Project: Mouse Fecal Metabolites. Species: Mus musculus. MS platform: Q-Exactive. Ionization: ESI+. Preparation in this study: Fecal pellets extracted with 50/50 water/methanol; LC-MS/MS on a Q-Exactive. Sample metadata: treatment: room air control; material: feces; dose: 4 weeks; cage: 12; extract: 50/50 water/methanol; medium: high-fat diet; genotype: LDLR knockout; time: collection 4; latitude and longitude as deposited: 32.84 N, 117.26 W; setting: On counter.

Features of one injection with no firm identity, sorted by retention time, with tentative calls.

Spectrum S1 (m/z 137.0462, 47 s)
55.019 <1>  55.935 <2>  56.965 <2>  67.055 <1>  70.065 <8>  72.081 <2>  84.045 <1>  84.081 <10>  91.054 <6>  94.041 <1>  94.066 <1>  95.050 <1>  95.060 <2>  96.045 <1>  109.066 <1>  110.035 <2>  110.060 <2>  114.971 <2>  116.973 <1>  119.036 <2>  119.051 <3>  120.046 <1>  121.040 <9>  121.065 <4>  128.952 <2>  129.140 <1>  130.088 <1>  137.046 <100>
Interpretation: Likely formula C5H4N4O ([M+H]+, ion C5H5N4O+).

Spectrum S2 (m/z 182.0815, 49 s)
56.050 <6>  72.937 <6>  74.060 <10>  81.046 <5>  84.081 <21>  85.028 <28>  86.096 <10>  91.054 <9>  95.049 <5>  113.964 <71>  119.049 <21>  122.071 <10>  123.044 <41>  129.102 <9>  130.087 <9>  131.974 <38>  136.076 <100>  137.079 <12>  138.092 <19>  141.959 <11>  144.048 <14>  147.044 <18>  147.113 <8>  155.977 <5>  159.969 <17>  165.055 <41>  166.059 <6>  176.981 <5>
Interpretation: [M+H]+ of C9H11NO3, probably Tyrosine, NC(Cc1ccc(O)cc1)C(=O)O.
Ranked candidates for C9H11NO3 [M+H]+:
  Tyrosine, NC(Cc1ccc(O)cc1)C(=O)O, p=90%
  something else, p=10%
Assigned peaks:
  56.050 C3H6N+ loss of C6H6O3
  74.060 C3H8NO+ loss of C6H4O2
  84.081 C5H10N+ loss of C4H2O3
  85.028 C4H5O2+ loss of C5H7NO
  91.054 C7H7+ benzyl/tropylium
  95.049 C6H7O+ from *c1ccc(O)cc1
  119.049 C8H7O+ loss of CH5NO2
  123.044 C7H7O2+ loss of C2H5NO
  136.076 C8H10NO+ tyrosine immonium
  138.092 C8H12NO+ loss of CO2
  147.044 C9H7O2+ loss of H2O + NH3
  165.055 C9H9O3+ loss of NH3

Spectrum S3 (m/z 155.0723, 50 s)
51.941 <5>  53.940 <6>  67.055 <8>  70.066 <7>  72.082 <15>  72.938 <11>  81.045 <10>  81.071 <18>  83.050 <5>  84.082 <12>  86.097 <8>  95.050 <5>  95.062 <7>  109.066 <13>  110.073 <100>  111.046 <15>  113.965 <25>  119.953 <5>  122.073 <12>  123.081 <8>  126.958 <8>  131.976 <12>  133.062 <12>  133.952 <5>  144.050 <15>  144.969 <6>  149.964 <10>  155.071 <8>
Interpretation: Losses from the precursor: CH2O2 to 109.066, C2H2O3 to 81.071. Low-mass fragments fit 81.071 C6H9+, 67.055 C5H7+.

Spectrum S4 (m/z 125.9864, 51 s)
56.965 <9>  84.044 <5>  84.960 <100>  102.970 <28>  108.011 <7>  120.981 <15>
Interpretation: Reads as calcium adduct ion (CaC3H4NO2+).

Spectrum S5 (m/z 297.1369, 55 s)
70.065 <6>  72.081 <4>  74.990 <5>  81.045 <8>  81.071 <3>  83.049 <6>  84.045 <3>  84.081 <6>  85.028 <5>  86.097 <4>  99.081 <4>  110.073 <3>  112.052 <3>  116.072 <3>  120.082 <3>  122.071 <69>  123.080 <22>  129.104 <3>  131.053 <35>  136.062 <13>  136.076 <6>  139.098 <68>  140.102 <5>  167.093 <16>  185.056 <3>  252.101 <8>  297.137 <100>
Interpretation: Low-mass fragments fit 99.081 C6H11O+, 86.097 C5H12N+, 85.028 C4H5O2+, 84.081 C5H10N+, 81.045 C4H5N2+, 72.081 C4H10N+, 70.065 C4H8N+.

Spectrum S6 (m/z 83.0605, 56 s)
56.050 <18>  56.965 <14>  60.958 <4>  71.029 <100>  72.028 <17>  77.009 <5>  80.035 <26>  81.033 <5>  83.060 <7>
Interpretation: Best ion formula, uncertain: C4H7N2+. This spectrum alone may not be enough to confirm it. Much of the strong signal is not assigned to this ion.

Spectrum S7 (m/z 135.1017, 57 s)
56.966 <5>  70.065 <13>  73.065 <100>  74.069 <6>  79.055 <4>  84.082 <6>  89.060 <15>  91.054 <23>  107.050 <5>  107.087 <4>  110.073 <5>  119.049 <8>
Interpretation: Losses from the precursor: C2H6O to 89.060. Low-mass fragments fit 89.060 C4H9O2+, 84.082 C5H10N+, 70.065 C4H8N+.

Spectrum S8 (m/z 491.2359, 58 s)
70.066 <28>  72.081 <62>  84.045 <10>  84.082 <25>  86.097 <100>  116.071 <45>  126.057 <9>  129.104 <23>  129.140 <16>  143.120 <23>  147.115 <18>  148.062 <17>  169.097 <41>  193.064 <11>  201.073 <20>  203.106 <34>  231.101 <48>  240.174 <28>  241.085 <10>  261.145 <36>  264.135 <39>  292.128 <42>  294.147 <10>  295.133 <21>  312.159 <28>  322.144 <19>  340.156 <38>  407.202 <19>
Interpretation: Best ion formula, uncertain: C20H35N4O10+. This scan alone may not settle the call.
Assigned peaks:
  70.066 C4H8N+
  72.081 C4H10N+
  84.045 C4H6NO+
  84.082 C5H10N+
  86.097 C5H12N+
  116.071 C5H10NO2+
  169.097 C8H13N2O2+
  193.064 C14H9O+
  201.073 C4H13N2O7+
  203.106 C13H15O2+
  231.101 C14H15O3+
  240.174 C17H22N+
  241.085 C15H13O3+
  261.145 C11H21N2O5+
  264.135 C13H18N3O3+
  312.159 C19H22NO3+ loss of CH13N3O7
  322.144 C17H22O6+•
  407.202 C17H31N2O9+ loss of C3H4N2O

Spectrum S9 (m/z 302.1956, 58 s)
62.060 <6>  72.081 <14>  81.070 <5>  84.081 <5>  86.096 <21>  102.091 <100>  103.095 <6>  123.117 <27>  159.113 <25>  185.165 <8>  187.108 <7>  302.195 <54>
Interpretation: Best ion formula, uncertain: C15H28NO5+.
Ranked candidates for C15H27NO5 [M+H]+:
  CC1(C)CC(OC(=O)CCC(=O)O)CC(C)(C)N1CCO, p=18%
  CCON1C(C)(C)CC(OC(=O)CCC(=O)O)CC1(C)C, p=5%
  something else, p=77%
Assigned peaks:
  62.060 C2H8NO+
  72.081 C4H10N+
  81.070 C6H9+
  84.081 C5H10N+
  86.096 C5H12N+
  102.091 C5H12NO+
  123.117 C9H15+ loss of C6H13NO5
  302.195 C15H28NO5+ (precursor)

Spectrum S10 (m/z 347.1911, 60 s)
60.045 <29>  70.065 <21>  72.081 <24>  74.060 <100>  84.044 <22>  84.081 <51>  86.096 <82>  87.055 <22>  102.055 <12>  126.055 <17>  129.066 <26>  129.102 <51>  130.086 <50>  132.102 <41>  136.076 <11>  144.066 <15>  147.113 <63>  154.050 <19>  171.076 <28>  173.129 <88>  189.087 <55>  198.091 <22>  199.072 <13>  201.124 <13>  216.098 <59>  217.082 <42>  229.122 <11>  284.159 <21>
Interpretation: Best ion formula, uncertain: C14H27N4O6+.
Ranked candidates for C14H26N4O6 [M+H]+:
  Thr-Asn-Leu, CC(C)CC(NC(=O)C(CC(N)=O)NC(=O)C(N)C(C)O)C(=O)O, p=15%
  Thr-Asn-Ile, CCC(C)C(NC(=O)C(CC(N)=O)NC(=O)C(N)C(C)O)C(=O)O, p=7%
  Ser-Gln-Ile, CCC(C)C(NC(=O)C(CCC(N)=O)NC(=O)C(N)CO)C(=O)O, p=5%
  Gln-Ser-Ile, CCC(C)C(NC(=O)C(CO)NC(=O)C(N)CCC(N)=O)C(=O)O, p=4%
  something else, p=69%
Assigned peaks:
  60.045 C2H6NO+
  70.065 C4H8N+
  72.081 C4H10N+
  74.060 C3H8NO+
  84.044 C4H6NO+
  84.081 C5H10N+
  86.096 C5H12N+
  87.055 C3H7N2O+
  102.055 C4H8NO2+
  126.055 C6H8NO2+
  129.066 C5H9N2O2+
  129.102 C6H13N2O+
  130.086 C6H12NO2+
  132.102 C6H14NO2+
  136.076 C8H10NO+
  144.066 C6H10NO3+
  147.113 C6H15N2O2+
  154.050 C7H8NO3+ loss of C7H19N3O3
  171.076 C7H11N2O3+ loss of C7H16N2O3
  173.129 C8H17N2O2+ loss of C6H10N2O4
  189.087 C7H13N2O4+ loss of C7H14N2O2
  198.091 C13H12NO+ loss of CH15N3O5
  199.072 C8H11N2O4+ loss of C6H16N2O2
  201.124 C9H17N2O3+ loss of C5H10N2O3
  216.098 C8H14N3O4+ loss of C6H13NO2
  217.082 C8H13N2O5+ loss of C6H14N2O
  229.122 C13H15N3O+•
  284.159 C13H22N3O4+ loss of CH5NO2

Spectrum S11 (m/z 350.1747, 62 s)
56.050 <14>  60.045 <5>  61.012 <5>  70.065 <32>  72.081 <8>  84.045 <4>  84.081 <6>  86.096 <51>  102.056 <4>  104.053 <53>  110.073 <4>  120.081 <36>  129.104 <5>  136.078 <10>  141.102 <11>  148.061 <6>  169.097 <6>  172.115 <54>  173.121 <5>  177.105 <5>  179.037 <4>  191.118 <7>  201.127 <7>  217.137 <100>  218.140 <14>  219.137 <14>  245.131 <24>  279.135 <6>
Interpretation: Likely formula C14H27N3O5S ([M+H]+, ion C14H28N3O5S+). This scan alone may not settle the call.
Assigned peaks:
  56.050 C3H6N+
  60.045 C2H6NO+
  61.012 C2H5S+
  70.065 C4H8N+
  72.081 C4H10N+
  84.045 C4H6NO+
  84.081 C5H10N+
  86.096 C5H12N+
  102.056 C4H8NO2+
  104.053 C4H10NS+
  120.081 C8H10N+
  141.102 C7H13N2O+
  148.061 C5H10NO4+
  169.097 C8H13N2O2+ loss of C6H15NO3S
  172.115 C9H18NS+ loss of C5H10N2O5
  177.105 C7H17N2OS+ loss of C7H11NO4
  191.118 C11H15N2O+ loss of C3H13NO4S
  217.137 C10H21N2OS+ loss of C4H7NO4
  219.137 C12H17N3O+•
  245.131 C11H21N2O2S+ loss of C3H7NO3

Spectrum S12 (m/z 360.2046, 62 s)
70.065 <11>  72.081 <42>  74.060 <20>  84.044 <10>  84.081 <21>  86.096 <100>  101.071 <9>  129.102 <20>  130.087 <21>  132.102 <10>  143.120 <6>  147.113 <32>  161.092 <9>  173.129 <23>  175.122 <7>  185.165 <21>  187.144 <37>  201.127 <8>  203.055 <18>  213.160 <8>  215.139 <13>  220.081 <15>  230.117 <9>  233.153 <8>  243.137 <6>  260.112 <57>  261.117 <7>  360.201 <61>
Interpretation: Low-mass fragments fit 101.071 C4H9N2O+, 86.096 C5H12N+, 84.081 C5H10N+, 84.044 C4H6NO+, 74.060 C3H8NO+, 72.081 C4H10N+, 70.065 C4H8N+.

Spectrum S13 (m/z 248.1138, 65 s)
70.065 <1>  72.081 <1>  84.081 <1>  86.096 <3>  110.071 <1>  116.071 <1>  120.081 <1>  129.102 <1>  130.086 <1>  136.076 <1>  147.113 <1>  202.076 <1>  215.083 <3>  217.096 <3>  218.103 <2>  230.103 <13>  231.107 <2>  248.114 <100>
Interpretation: Best ion formula, uncertain: C11H14N5O2+. This scan alone may not settle the call.
Assigned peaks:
  70.065 C4H8N+ loss of C7H6N4O2
  72.081 C4H10N+ loss of C7H4N4O2
  84.081 C5H10N+ loss of C6H4N4O2
  110.071 C5H8N3+ loss of C6H6N2O2
  116.071 C5H10NO2+ loss of C6H4N4
  120.081 C8H10N+ loss of C3H4N4O2
  136.076 C8H10NO+ loss of C3H4N4O
  217.096 C10H11N5O+•
  218.103 C10H12N5O+ loss of CH2O
  230.103 C11H12N5O+ loss of H2O
  248.114 C11H14N5O2+ (precursor)

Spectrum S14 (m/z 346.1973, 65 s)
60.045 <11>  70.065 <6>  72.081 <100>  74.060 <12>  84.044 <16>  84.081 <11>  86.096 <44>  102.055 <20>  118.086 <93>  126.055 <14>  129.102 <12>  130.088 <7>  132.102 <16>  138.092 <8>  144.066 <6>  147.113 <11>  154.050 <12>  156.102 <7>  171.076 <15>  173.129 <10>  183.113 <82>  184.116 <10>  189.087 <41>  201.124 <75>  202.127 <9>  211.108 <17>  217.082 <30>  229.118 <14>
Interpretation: [M+H]+ of C15H27N3O6; a weak lead is Glu-Val-Val, CC(C)C(NC(=O)C(NC(=O)C(N)CCC(=O)O)C(C)C)C(=O)O or something close to it. Class: Polypeptides.
Ranked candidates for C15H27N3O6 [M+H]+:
  Glu-Val-Val, CC(C)C(NC(=O)C(NC(=O)C(N)CCC(=O)O)C(C)C)C(=O)O, p=60%
  something else, p=40%
Assigned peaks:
  60.045 C2H6NO+
  70.065 C4H8N+
  72.081 C4H10N+
  74.060 C3H8NO+
  84.044 C4H6NO+
  84.081 C5H10N+
  86.096 C5H12N+
  102.055 C4H8NO2+
  118.086 C5H12NO2+
  126.055 C6H8NO2+
  129.102 C6H13N2O+
  132.102 C6H14NO2+
  138.092 C8H12NO+
  144.066 C6H10NO3+
  147.113 C6H15N2O2+ loss of C9H13NO4
  154.050 C7H8NO3+ loss of C8H20N2O3
  156.102 C8H14NO2+ loss of C7H14N2O4
  171.076 C7H11N2O3+ loss of C8H17NO3
  173.129 C8H17N2O2+ loss of C7H11NO4
  183.113 C9H15N2O2+ loss of C6H13NO4
  189.087 C7H13N2O4+ loss of C8H15NO2
  201.124 C9H17N2O3+ loss of C6H11NO3
  211.108 C10H15N2O3+ loss of C5H13NO3
  217.082 C8H13N2O5+ loss of C7H15NO
  229.118 C10H17N2O4+ loss of C5H11NO2

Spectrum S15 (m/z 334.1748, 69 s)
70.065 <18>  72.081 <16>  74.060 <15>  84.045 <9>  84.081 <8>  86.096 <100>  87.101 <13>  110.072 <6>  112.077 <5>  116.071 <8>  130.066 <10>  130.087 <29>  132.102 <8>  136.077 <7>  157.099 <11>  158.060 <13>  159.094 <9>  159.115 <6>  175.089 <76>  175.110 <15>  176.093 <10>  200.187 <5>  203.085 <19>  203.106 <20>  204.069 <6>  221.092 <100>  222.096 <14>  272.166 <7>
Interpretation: Likely formula C17H23N3O4 ([M+H]+, ion C17H24N3O4+). This scan alone may not settle the call.
Ranked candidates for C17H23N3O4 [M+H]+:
  CC(C)CC(NC(=O)C(N)CC1C(=O)Nc2ccccc21)C(=O)O, p=9%
  CC(C)CC(N)C(=O)NC(CC1C(=O)Nc2ccccc21)C(=O)O (in silico), p=5%
  something else, p=86%
Assigned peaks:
  70.065 C4H8N+
  72.081 C4H10N+
  74.060 C3H8NO+
  84.045 C4H6NO+
  84.081 C5H10N+
  86.096 C5H12N+
  112.077 C6H10NO+
  116.071 C5H10NO2+
  130.066 C9H8N+
  130.087 C6H12NO2+
  132.102 C6H14NO2+
  158.060 C10H8NO+ loss of C7H16N2O3
  175.110 C10H13N3+•
  203.085 C16H11+ loss of CH13N3O4
  203.106 C13H15O2+ loss of C4H9N3O2
  221.092 C11H13N2O3+ loss of C6H11NO
